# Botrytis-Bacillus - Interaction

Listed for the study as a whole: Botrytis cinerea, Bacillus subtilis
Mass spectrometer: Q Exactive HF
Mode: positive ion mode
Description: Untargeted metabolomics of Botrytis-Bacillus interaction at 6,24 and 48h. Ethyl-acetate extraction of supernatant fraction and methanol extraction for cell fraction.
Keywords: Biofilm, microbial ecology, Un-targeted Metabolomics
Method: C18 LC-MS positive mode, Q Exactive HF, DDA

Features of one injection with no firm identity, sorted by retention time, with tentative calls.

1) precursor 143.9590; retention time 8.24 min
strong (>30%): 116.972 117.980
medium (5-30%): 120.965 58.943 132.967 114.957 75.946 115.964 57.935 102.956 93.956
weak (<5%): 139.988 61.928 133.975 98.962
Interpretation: Reads as inorganic or metal-containing ion. Estimated probability 0.80.

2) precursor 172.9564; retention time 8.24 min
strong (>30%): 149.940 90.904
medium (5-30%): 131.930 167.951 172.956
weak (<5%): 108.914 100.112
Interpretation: Reads as inorganic or metal-containing ion. Estimated probability 0.80.

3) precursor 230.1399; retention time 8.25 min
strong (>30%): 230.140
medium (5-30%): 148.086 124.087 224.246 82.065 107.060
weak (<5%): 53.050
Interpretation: Ion formula C12H16N5+; adduct and structure open. This scan alone may not settle the call.

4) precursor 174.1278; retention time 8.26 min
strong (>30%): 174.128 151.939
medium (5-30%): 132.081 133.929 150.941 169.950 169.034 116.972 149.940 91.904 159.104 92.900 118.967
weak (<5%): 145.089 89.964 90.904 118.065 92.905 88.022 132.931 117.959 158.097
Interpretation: Ion formula C12H16N+; adduct and structure open. This scan alone may not settle the call.

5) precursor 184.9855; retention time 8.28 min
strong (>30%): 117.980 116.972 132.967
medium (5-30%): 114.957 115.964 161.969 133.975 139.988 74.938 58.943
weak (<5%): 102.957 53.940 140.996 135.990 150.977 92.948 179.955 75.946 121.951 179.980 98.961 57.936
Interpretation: Reads as inorganic or metal-containing ion. Estimated probability 0.80.

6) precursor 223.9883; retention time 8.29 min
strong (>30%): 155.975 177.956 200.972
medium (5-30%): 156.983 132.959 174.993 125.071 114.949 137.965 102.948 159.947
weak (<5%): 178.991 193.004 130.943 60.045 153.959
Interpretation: Reads as inorganic or metal-containing ion. Estimated probability 0.80.

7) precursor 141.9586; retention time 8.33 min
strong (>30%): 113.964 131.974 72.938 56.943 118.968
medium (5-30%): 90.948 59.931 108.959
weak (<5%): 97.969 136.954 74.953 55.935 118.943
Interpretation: Reads as inorganic or metal-containing ion. Estimated probability 0.80.

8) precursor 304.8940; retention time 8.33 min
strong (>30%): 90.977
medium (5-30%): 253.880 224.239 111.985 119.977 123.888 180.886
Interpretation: Reads as inorganic or metal-containing ion. This scan alone may not settle the call. Estimated probability 0.78.

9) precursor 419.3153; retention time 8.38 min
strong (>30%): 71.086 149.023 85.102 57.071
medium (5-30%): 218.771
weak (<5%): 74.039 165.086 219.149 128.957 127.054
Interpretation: Ion C26H43O4+, likely [M+H]+ of C26H42O4; structure open. Estimated probability 0.97.
Peaks: 149.023: C8H5O3+; 85.102: C6H13+; 71.086: C5H11+; 57.071: C4H9+
Structure candidates for C26H42O4 [M+H]+, most likely first: Diisononyl phthalate, CC(C)CCCCCCOC(=O)c1ccccc1C(=O)OCCCCCCC(C)C (0.30); Bis(3,5,5-trimethylhexyl) phthalate, CC(CCOC(=O)c1ccccc1C(=O)OCCC(C)CC(C)(C)C)CC(C)(C)C (0.05); bis(2,4-dimethylheptyl) benzene-1,2-dicarboxylate, CCCC(C)CC(C)COC(=O)c1ccccc1C(=O)OCC(C)CC(C)CCC (0.03); not listed (0.62)

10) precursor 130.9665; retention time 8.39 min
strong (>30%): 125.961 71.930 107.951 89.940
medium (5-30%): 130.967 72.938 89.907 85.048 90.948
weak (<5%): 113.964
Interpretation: Reads as inorganic or metal-containing ion. Estimated probability 0.80.

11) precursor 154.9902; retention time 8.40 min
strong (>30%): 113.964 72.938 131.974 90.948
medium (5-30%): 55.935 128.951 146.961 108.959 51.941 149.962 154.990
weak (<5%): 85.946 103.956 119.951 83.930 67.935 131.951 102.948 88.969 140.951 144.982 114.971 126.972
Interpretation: Reads as inorganic or metal-containing ion. Estimated probability 0.80.

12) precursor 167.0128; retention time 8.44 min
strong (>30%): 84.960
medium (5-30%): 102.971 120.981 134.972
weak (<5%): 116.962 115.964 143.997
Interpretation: Reads as inorganic or metal-containing ion. Estimated probability 0.80.

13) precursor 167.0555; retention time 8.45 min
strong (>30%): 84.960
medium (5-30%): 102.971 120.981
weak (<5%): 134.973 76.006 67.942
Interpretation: Reads as inorganic or metal-containing ion. Estimated probability 0.80.

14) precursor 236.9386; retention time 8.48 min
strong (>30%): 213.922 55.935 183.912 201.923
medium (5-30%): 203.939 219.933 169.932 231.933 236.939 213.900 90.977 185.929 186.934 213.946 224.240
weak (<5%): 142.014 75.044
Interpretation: Reads as inorganic or metal-containing ion. Estimated probability 0.80.

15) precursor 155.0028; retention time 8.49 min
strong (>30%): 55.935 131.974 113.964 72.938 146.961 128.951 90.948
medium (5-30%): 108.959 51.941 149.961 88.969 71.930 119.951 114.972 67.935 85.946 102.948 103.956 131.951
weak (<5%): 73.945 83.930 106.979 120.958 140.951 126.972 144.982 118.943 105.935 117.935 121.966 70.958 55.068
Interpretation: Reads as inorganic or metal-containing ion. Estimated probability 0.80.

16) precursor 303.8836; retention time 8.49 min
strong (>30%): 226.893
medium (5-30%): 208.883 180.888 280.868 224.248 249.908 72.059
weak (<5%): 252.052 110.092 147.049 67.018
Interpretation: Reads as inorganic or metal-containing ion. Estimated probability 0.80.
